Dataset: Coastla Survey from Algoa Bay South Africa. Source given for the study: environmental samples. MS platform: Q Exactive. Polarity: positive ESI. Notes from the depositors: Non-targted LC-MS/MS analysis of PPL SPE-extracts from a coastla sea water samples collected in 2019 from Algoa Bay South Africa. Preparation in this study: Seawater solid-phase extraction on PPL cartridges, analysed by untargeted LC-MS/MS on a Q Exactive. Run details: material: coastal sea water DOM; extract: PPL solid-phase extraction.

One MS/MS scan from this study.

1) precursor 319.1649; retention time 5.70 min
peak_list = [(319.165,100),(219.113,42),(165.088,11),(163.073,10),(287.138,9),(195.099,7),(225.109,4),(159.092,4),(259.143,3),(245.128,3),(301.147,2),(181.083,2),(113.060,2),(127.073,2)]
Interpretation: Ion formula probably C17H23N2O4+. (p = 0.56).
Assigned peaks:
  319.165 = C17H23N2O4+ (precursor)
  245.128 = C14H17N2O2+
  219.113 = C12H15N2O2+
  159.092 = C10H11N2+
  113.060 = C6H9O2+
